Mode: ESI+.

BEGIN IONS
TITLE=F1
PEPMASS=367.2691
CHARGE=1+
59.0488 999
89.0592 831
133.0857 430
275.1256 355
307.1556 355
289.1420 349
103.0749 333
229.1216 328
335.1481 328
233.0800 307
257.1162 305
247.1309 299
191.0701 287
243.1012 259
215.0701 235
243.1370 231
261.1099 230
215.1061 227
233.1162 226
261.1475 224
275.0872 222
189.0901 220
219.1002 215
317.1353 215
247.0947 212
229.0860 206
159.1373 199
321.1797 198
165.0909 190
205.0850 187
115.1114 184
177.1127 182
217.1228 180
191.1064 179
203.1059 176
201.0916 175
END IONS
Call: Best ion formula, uncertain: C18H39O7+. It comes off at 6.8 min.

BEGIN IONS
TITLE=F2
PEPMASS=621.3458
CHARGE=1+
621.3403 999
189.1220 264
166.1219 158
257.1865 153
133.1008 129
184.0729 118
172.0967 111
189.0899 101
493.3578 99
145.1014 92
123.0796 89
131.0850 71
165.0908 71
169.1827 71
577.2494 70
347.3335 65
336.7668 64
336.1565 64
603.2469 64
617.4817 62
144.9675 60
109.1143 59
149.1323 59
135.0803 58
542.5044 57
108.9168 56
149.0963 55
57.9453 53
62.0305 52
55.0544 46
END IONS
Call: Low-mass fragments fit 172.0967 C8H14NO3+, 166.1219 C10H16NO+, 165.0908 C10H13O2+, 149.1323 C11H17+, 135.0803 C9H11O+, 133.1008 C10H13+, 131.0850 C10H11+, 123.0796 C8H11O+, 55.0544 C4H7+. No confident formula. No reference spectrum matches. It comes off at 7.2 min.

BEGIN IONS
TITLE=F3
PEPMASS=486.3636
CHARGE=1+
133.0853 999 C6H13O3+
159.1374 940 C9H19O2+
59.0487 902 C3H7O+
103.0748 883 C5H11O2+
89.0592 751 C4H9O2+
296.1176 562
115.1111 496 C7H15O+
382.1535 489
300.1125 386
295.1145 364
299.1091 330
386.1475 197
219.1371 187 C14H19O2+
191.1274 162 C9H19O4+
177.1116 129 C8H17O4+
117.0905 127 C6H13O2+
209.0781 124
147.1011 122 C7H15O3+
213.0733 119
131.1060 109 C7H15O2+
87.0437 98 C4H7O2+
73.0644 98 C4H9O+
57.0700 96 C4H9+
210.0810 93
101.0590 89 C5H9O2+
196.0655 79
282.1016 77
468.2824 75
381.1515 75
195.0621 64
281.1001 54
214.0774 49
107.0701 49 C4H11O3+
447.2725 46
87.0800 46 C5H11O+
55.0693 44
END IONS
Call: C23H52NO9+; most likely C23H48O9 as [M+NH4]+. No structure assigned. Class: Organooxygen compounds. A better scan would help confirm this. It comes off at 7.5 min.

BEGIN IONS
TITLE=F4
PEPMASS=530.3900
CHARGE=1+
214.1582 999 C15H20N+
89.0592 766 C4H9O2+
59.0488 702 C3H7O+
159.1372 669 C9H19O2+
341.0016 621
103.0747 603 C5H11O2+
133.0854 501 C6H13O3+
140.1429 343
483.3871 298
115.1110 295 C7H15O+
131.1070 159 C7H15O2+
141.1465 159
177.1122 143 C8H17O4+
147.1018 130 C7H15O3+
87.0442 128 C4H7O2+
342.2652 116
83.0854 104 C6H11+
123.1169 103 C9H15+
343.2678 98
391.1645 90
122.0958 64
298.1918 64
117.0908 63 C6H13O2+
428.4526 62
98.9188 62
349.9823 61
94.1167 60
386.7538 60
157.8869 59
224.1629 58 C13H22NO2+
75.0245 58
462.1148 58
209.1391 56
331.1516 56
67.9840 53
204.7723 53
END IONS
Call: Composition C25H56NO10+; not identified further. Class: Organooxygen compounds. A better scan would help confirm this. It comes off at 7.5 min.

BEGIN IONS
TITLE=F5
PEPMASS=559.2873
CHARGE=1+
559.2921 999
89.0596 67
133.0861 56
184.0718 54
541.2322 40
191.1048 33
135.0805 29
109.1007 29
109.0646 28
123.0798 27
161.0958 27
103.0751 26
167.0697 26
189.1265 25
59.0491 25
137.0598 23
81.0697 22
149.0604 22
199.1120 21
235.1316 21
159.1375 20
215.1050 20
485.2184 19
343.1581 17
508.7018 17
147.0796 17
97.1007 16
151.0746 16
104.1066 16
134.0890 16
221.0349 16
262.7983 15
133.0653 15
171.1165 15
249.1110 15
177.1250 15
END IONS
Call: Low-mass fragments fit 171.1165 C13H15+, 167.0697 C9H11O3+, 159.1375 C9H19O2+, 123.0798 C8H11O+, 109.1007 C8H13+, 109.0646 C7H9O+, 104.1066 C5H14NO+, 103.0751 C5H11O2+, 97.1007 C7H13+, 89.0596 C4H9O2+, 81.0697 C6H9+, 59.0491 C3H7O+. Often a marker: 104.1066 (choline), 89.0596 (polyethylene glycol unit); isomers are possible. No confident formula. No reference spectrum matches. It comes off at 7.6 min.

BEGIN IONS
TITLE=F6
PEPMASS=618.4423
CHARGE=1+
133.0853 999 C6H13O3+
490.3347 788
89.0592 711 C4H9O2+
159.1374 636 C9H19O2+
103.0749 557 C5H11O2+
59.0488 468 C3H7O+
538.3362 318
115.1115 248 C7H15O+
177.1115 164 C8H17O4+
117.0909 141 C6H13O2+
206.0643 131 C7H12NO6+
87.0431 124 C4H7O2+
101.0583 108 C5H9O2+
265.1099 70
125.8785 68
186.2200 60 C12H28N+
73.0643 57 C4H9O+
77.9246 56
95.0481 56 C6H7O+
169.7929 56
368.0879 55
109.9801 55
138.1725 53
79.9544 53
END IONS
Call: Best ion formula, uncertain: C29H64NO12+. It comes off at 7.6 min.

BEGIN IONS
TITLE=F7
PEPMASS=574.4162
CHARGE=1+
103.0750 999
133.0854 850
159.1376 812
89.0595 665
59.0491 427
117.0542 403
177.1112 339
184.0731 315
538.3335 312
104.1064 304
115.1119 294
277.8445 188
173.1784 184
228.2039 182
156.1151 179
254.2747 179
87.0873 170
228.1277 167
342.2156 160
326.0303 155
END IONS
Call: Low-mass fragments fit 159.1376 C9H19O2+, 133.0854 C6H13O3+, 117.0542 C5H9O3+, 104.1064 C5H14NO+, 103.0750 C5H11O2+, 89.0595 C4H9O2+, 59.0491 C3H7O+. Often a marker: 133.0854 (polyethylene glycol unit), 104.1064 (choline), 89.0595 (polyethylene glycol unit); isomers are possible. No confident formula. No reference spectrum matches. It comes off at 7.6 min.

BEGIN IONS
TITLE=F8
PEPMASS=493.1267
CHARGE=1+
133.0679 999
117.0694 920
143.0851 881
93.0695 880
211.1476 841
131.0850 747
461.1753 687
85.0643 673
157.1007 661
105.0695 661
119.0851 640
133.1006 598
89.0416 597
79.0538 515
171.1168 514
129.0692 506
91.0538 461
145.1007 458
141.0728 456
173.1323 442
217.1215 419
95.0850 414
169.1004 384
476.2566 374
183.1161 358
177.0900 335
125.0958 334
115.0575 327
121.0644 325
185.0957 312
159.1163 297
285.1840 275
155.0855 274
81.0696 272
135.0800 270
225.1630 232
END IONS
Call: Low-mass fragments fit 173.1323 C13H17+, 169.1004 C13H13+, 159.1163 C12H15+, 157.1007 C12H13+, 145.1007 C11H13+, 143.0851 C11H11+, 135.0800 C9H11O+, 133.1006 C10H13+, 131.0850 C10H11+, 129.0692 C10H9+, 125.0958 C8H13O+, 121.0644 C8H9O+, 119.0851 C9H11+, 117.0694 C9H9+, 105.0695 C8H9+, 95.0850 C7H11+, 93.0695 C7H9+, 91.0538 C7H7+, 85.0643 C5H9O+, 81.0696 C6H9+, 79.0538 C6H7+. Often a marker: 91.0538 (benzyl or tropylium); isomers are possible. No confident formula. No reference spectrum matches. It comes off at 7.7 min.

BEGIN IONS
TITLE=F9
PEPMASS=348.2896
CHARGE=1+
348.2876 999 C22H38NO2+ precursor
256.2263 134 C15H30NO2+ (loss of C7H8)
91.0537 70 C7H7+
256.2622 51 C16H34NO+ (loss of C6H4O)
240.2665 6
END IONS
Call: C22H38NO2+; most likely C22H38NO2 as [M]+. No structure assigned. It comes off at 7.7 min.
Structure candidates for C22H38NO2 [M]+, most likely first: 0.14 C[N+](C)(CCCCCCCCCCCCC(=O)O)Cc1ccccc1 (in silico); 0.12 Benzyl-(1-methoxycarbonyl-undecyl)-dimethyl-ammonium, CCCCCCCCCCC(C(=O)OC)[N+](C)(C)Cc1ccccc1; 0.74 something else

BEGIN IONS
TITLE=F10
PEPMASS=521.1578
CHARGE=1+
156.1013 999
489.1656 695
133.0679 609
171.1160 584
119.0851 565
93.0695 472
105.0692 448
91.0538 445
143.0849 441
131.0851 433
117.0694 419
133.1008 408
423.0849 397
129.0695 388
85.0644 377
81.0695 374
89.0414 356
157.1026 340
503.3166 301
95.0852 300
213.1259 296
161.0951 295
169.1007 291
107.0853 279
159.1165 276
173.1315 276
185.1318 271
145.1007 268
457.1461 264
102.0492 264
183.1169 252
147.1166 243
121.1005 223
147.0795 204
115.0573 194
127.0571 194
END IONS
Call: Low-mass fragments fit 173.1315 C13H17+, 171.1160 C13H15+, 169.1007 C13H13+, 161.0951 C11H13O+, 159.1165 C12H15+, 156.1013 C8H14NO2+, 147.1166 C11H15+, 147.0795 C10H11O+, 145.1007 C11H13+, 143.0849 C11H11+, 133.1008 C10H13+, 131.0851 C10H11+, 129.0695 C10H9+, 121.1005 C9H13+, 119.0851 C9H11+, 117.0694 C9H9+, 107.0853 C8H11+, 105.0692 C8H9+, 95.0852 C7H11+, 93.0695 C7H9+, 91.0538 C7H7+, 85.0644 C5H9O+, 81.0695 C6H9+. Often a marker: 91.0538 (benzyl or tropylium); isomers are possible. No confident formula. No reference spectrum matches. It comes off at 8.3 min.

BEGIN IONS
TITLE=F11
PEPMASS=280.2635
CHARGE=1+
280.2625 999 C18H34NO+ precursor
250.2520 45 C17H32N+ (loss of CH2O)
262.2522 43 C18H32N+ (loss of H2O)
95.0849 21 C7H11+
81.0693 17 C6H9+
248.1639 13
121.1005 10 C9H13+
109.1011 10 C8H13+
83.0851 9 C6H11+
133.1005 9 C10H13+
97.1003 8 C7H13+
69.0694 8 C5H9+
100.0751 8 C5H10NO+
119.0851 8 C9H11+
93.0692 7 C7H9+
67.0539 7 C5H7+
260.0244 7
86.0599 7 C4H8NO+
98.0600 6 C5H8NO+
264.0211 6
107.0855 6 C8H11+
123.1170 5 C9H15+
236.0260 5
238.1310 5
135.1171 5 C10H15+
79.0542 5 C6H7+
END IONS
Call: A weak lead: SPB 18:2;O2, C18H35NO2, [M+H-H2O]+. It comes off at 8.5 min.

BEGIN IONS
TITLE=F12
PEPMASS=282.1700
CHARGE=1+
205.1217 999 C13H17O2+ (loss of C2H7NO2)
233.1165 931 C14H17O3+ (loss of CH7NO)
262.0408 375
266.0360 319
242.0355 171
214.0416 148
173.0962 111 C12H13O+
270.0307 92
254.1218 87
238.0416 73
267.1170 70
250.1246 68
222.0959 66
277.0074 63
279.0483 49
279.0229 46
250.2368 46
169.0255 45
248.8394 43
158.9100 43
144.0995 40
76.0265 37
55.9677 33
END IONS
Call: C15H24NO4+; most likely C15H20O4 as [M+NH4]+. No structure assigned. It comes off at 8.6 min.

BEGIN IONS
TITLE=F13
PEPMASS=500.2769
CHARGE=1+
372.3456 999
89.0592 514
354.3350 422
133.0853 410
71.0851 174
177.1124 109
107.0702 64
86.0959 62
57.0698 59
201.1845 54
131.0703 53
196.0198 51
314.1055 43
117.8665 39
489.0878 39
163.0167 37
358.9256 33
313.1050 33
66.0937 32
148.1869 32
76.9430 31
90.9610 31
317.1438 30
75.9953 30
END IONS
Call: Composition C25H43NO7P+; not identified further. A better scan would help confirm this. It comes off at 8.6 min.

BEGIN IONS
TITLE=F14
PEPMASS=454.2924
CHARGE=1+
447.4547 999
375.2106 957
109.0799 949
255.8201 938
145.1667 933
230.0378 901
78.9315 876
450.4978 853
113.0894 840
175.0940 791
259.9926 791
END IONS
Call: Composition C21H45NO7P+; not identified further. A better scan would help confirm this. It comes off at 9.2 min.

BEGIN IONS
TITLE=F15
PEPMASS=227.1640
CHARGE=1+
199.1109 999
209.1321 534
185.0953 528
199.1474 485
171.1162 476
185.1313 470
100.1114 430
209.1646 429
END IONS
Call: Composition C13H23O3+; not identified further. A better scan would help confirm this. It comes off at 9.2 min.

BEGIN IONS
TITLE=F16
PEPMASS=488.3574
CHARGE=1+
133.0853 999
89.0591 931
277.2148 789
165.0903 663 C10H13O2+
124.9992 549
359.2048 482 C18H31O7+ from *c1ccc(OCCOCCOCCOCCOCCOCCO)cc1
121.0642 446 C8H9O+
233.1891 412 C16H25O+ from *CCOc1ccc(C(C)(C)CC(C)(C)C)cc1
169.0252 372
209.1162 296 C12H17O3+
177.1114 283
57.0701 145 C4H9+ from *C(C)(C)C
147.0797 144 C10H11O+
71.0851 111 C5H11+ from *CC(C)(C)C
107.0699 107 C4H11O3+ from *OCCOCCO
85.1007 91 C6H13+
271.1525 78 C14H23O5+
213.0526 69
319.1166 66
315.1805 66
471.3276 64
134.0897 61
170.0293 60
321.2417 60
130.0865 59
87.0440 59 C4H7O2+
90.0630 57
445.2648 56
479.9982 54
126.0032 53
149.0960 52 C10H13O+
320.1194 48
167.1067 48 C10H15O2+
275.0886 47
231.0628 45
191.1069 38
END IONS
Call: [M+NH4]+ of C26H46O7, probably CC(C)(C)CC(C)(C)c1ccc(OCCOCCOCCOCCOCCOCCO)cc1. Class: Benzene and substituted derivatives. It comes off at 9.6 min.
Structure candidates for C26H46O7 [M+NH4]+, most likely first: 0.75 CC(C)(C)CC(C)(C)c1ccc(OCCOCCOCCOCCOCCOCCO)cc1; 0.25 something else

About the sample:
Source given for the study: environmental samples
Instrument: LTQ Orbitrap Elite
Site: Border Field
Setting: surf zone
Material: seawater or river water
Method: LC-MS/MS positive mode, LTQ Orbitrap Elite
Extract: PPL solid-phase extraction
Latitude and longitude as deposited: 32.54 N, 117.13 W
Project: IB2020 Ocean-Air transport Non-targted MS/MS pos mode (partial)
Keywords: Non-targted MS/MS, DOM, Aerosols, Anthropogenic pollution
